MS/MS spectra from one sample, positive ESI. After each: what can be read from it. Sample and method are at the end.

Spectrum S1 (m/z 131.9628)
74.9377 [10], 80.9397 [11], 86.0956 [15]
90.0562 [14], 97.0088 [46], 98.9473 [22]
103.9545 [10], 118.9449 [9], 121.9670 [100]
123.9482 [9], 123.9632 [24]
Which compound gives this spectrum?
Reads as inorganic or metal-containing ion. This scan alone may not settle the call. Retention 6.0 min.

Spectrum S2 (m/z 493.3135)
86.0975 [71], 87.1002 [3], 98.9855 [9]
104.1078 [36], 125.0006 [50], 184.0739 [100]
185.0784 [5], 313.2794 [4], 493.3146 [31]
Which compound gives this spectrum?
Fragments with one fitting formula: 104.1078 C5H14NO+, 86.0975 C5H12N+. Possible markers: 104.1078 (choline). Retention 3.7 min.

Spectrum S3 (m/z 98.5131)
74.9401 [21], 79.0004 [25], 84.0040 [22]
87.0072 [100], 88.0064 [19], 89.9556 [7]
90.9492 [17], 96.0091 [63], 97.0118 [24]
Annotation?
Unassigned. Retention 6.4 min.

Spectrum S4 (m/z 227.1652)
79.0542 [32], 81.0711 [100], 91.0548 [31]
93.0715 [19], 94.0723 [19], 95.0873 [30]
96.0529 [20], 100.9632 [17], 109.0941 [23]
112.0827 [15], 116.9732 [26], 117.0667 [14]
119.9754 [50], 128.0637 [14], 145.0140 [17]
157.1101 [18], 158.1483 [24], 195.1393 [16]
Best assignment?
Losses from the precursor: CH4O to 195.1393. Fragment formulas: 195.1393 C12H19O2+, 95.0873 C7H11+, 93.0715 C7H9+, 91.0548 C7H7+, 81.0711 C6H9+, 79.0542 C6H7+. Best ion formula, uncertain: C13H23O3+. Some main peaks are unassigned, so the spectrum may be mixed. Retention 3.8 min.

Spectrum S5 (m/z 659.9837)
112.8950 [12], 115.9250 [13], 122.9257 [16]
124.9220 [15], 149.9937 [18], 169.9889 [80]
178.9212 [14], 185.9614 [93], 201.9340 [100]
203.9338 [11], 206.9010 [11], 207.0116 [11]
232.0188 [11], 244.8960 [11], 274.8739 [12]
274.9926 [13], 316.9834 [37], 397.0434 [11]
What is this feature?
Reads as inorganic or metal-containing ion. This scan alone may not settle the call. Retention 0.3 min.

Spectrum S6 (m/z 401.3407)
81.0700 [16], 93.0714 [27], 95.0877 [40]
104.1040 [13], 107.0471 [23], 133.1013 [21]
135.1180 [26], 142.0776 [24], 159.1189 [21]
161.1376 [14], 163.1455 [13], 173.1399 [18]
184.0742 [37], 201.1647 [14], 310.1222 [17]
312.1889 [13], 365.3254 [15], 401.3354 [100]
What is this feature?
Fragments with one fitting formula: 173.1399 C7H17N4O+, 159.1189 C12H15+, 135.1180 C10H15+, 93.0714 C7H9+, 81.0700 C6H9+. Retention 4.5 min.

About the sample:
Species: Mus musculus
Instrument: maXis
Health: uninfected control
Material: heart tissue
Study: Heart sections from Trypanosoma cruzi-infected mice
